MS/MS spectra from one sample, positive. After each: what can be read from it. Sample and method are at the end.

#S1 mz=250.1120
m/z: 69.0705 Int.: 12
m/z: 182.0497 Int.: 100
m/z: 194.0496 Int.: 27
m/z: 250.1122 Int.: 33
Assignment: Tentatively N-(3-methylbut-2-enyl)-2-methylsulfanyl-7H-purin-6-amine, CSc1nc(NCC=C(C)C)c2[nH]cnc2n1 or a related isomer (C11H15N5S, [M+H]+). Class: Imidazopyrimidines. Estimated probability 0.52. RT = 435 s.
Structure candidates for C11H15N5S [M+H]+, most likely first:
- N-(3-methylbut-2-enyl)-2-methylsulfanyl-7H-purin-6-amine, CSc1nc(NCC=C(C)C)c2[nH]cnc2n1 43%
- none of these 57%
Assigned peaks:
- 69.0705: C5H9+
- 182.0497: C6H8N5S+
- 194.0496: C7H8N5S+
- 250.1122: C11H16N5S+ precursor

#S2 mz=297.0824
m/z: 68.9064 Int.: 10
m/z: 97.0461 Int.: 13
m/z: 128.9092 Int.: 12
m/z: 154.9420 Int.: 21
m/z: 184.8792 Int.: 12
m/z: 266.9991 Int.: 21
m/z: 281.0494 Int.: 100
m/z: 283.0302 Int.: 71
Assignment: Likely siloxane background ion. A better scan would help confirm this. Estimated probability 0.93. RT = 435 s

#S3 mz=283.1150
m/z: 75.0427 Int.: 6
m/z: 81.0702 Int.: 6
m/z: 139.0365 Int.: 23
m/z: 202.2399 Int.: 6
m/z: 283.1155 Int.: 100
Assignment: Best ion formula, uncertain: C12H20NaO6+. Estimated probability 0.88. RT = 451 s.
Assigned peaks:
- 81.0702: C6H9+
- 139.0365: C5H8NaO3+
- 283.1155: C12H20NaO6+ precursor

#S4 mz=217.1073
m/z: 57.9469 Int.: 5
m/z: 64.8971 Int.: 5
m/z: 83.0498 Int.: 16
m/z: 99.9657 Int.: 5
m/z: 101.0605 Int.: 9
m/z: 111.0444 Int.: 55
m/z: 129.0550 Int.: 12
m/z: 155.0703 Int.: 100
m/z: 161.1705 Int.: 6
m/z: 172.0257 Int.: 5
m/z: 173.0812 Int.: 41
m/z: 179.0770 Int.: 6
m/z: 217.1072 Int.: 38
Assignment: [M+H]+ of C10H16O5; best candidate, uncertain: Lactone G (AA-DEG), O=C1CCCCC(=O)OCCOCCO1. Estimated probability 0.60. RT = 452 s.
Structure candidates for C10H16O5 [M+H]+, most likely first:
- Lactone G (AA-DEG), O=C1CCCCC(=O)OCCOCCO1 60%
- none of these 40%
Assigned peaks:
- 83.0498: C5H7O+
- 101.0605: C5H9O2+
- 111.0444: C6H7O2+
- 129.0550: C6H9O3+
- 155.0703: C8H11O3+
- 173.0812: C8H13O4+
- 217.1072: C10H17O5+ precursor

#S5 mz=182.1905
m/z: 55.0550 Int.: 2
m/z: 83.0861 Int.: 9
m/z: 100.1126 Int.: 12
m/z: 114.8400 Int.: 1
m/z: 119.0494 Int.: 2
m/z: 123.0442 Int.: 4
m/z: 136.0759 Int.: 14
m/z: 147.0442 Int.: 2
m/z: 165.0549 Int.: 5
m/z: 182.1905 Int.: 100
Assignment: Composition C12H24N+; not identified further. RT = 453 s

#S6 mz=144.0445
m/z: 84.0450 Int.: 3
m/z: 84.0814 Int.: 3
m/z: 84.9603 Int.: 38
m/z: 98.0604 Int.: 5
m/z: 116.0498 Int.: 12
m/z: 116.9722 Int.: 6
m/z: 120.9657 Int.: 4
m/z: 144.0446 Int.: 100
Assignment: Composition C9H6NO+; not identified further. A better scan would help confirm this. RT = 458 s

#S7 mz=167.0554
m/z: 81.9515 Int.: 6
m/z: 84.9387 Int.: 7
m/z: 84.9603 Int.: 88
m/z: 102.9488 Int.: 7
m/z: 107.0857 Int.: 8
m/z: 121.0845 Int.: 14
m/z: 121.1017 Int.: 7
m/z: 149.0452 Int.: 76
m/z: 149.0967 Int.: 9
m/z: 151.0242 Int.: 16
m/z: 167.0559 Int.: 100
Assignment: Losses from the precursor: H2O to 149.0452. By mass alone: 149.0452 C5H9O5+. No formula scored well. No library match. RT = 460 s

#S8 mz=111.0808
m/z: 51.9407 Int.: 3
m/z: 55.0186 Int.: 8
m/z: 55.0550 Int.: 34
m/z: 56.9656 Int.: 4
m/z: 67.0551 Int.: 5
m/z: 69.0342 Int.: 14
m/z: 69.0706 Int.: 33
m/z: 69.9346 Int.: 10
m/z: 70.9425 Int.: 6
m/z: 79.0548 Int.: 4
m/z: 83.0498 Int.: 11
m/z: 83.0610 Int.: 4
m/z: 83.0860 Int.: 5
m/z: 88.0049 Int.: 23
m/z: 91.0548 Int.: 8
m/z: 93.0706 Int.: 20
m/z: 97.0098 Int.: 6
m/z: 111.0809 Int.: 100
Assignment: C7H11O+; most likely C7H10O as [M+H]+. No structure assigned. Estimated probability 0.75. RT = 463 s.
Assigned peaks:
- 55.0186: C3H3O+
- 55.0550: C4H7+
- 67.0551: C5H7+
- 69.0342: C4H5O+
- 69.0706: C5H9+
- 79.0548: C6H7+
- 83.0498: C5H7O+
- 83.0860: C6H11+
- 93.0706: C7H9+
- 111.0809: C7H11O+ precursor

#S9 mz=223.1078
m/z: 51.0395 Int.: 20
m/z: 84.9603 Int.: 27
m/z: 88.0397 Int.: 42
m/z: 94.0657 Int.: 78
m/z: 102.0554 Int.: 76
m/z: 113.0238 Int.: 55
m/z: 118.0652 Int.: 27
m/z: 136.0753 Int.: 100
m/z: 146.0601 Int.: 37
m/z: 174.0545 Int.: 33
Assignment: C11H15N2O3+; most likely C11H14N2O3 as [M+H]+. No structure assigned. Class: Organooxygen compounds. Estimated probability 0.94. RT = 467 s.
Structure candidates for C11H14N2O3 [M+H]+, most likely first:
- methyl 2-amino-4-(2-aminophenyl)-4-oxobutanoate, COC(=O)C(N)CC(=O)c1ccccc1N (in silico) 22%
- none of these 78%
Assigned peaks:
- 88.0397: C3H6NO2+
- 94.0657: C6H8N+
- 102.0554: C4H8NO2+
- 113.0238: C5H5O3+
- 118.0652: C8H8N+
- 146.0601: C9H8NO+

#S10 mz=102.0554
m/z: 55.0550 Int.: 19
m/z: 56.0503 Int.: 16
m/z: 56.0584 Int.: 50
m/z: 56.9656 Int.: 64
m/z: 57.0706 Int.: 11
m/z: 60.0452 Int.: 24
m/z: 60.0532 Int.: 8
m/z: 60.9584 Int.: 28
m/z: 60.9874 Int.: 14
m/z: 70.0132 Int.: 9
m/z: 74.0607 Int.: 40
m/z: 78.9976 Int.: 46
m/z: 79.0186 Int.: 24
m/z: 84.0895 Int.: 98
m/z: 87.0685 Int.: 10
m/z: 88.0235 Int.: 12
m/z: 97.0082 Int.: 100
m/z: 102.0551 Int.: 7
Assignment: Composition C4H8NO2+; not identified further. May be an in-source fragment. Much of the strong signal is not assigned to this ion. RT = 468 s

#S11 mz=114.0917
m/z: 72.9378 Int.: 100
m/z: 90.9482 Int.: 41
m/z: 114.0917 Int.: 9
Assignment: Composition C6H12NO+; not identified further. This ion alone may not settle the call. Much of the strong signal is not assigned to this ion. RT = 468 s

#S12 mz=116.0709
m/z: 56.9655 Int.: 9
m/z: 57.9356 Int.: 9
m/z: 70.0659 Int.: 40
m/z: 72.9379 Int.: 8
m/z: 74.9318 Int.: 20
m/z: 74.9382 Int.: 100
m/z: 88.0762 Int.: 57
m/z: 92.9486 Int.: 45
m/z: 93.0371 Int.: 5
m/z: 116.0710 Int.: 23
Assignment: Composition C5H10NO2+; not identified further. May be an in-source fragment. Much of the strong signal is not assigned to this ion. RT = 468 s

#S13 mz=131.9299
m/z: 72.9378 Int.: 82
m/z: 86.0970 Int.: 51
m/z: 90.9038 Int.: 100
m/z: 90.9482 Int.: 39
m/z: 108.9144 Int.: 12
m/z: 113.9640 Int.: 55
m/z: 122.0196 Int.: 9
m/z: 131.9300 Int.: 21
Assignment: Likely inorganic or metal-containing ion. Estimated probability 0.80. RT = 469 s

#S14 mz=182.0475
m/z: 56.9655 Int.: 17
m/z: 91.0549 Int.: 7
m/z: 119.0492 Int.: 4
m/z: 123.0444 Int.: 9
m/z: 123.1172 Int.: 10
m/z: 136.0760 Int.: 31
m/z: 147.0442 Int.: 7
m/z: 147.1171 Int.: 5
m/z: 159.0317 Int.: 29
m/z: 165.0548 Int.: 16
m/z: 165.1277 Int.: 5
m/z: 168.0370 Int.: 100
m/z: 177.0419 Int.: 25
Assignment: By mass alone: 91.0549 C7H7+. No formula scored well. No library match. RT = 476 s

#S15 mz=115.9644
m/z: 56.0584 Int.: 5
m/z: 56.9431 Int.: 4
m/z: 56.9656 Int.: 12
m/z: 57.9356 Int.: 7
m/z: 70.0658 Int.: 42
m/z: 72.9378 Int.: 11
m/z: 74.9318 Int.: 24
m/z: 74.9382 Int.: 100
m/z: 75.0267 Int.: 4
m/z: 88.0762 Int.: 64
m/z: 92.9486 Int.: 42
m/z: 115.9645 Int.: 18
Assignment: Reads as nickel adduct ion (NiC2H4NO+). Estimated probability 0.82. RT = 496 s

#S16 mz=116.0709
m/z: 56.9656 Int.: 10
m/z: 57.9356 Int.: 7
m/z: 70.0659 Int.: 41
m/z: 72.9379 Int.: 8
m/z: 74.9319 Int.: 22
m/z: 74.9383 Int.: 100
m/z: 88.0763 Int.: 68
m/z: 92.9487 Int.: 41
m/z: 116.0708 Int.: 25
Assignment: Composition C5H10NO2+; not identified further. Much of the strong signal is not assigned to this ion. RT = 499 s

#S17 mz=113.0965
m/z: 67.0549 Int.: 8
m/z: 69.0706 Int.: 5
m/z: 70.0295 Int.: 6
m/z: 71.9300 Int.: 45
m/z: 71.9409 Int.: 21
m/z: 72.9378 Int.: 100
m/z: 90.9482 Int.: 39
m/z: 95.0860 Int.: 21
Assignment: Best ion formula, uncertain: C7H13O+. Much of the strong signal is not assigned to this ion. RT = 500 s

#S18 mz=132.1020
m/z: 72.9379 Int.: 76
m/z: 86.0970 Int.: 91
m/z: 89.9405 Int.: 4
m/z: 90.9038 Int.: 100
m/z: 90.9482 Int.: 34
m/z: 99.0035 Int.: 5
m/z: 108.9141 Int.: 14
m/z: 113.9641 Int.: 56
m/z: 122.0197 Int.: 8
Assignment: Composition C6H14NO2+; not identified further. Much of the strong signal is not assigned to this ion. RT = 508 s

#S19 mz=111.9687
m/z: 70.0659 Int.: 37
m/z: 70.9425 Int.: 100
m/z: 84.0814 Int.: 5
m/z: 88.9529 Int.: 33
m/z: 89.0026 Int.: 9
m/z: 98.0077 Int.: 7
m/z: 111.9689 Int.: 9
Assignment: No formula scored well. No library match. RT = 508 s

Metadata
Sample origin: Caenorhabditis elegans
Mass spectrometer: Q Exactive HF
Run details: method: MS2 acquisition: top5; genotype: glo-1 null mutant; material: worm body (endo-metabolome)
Study: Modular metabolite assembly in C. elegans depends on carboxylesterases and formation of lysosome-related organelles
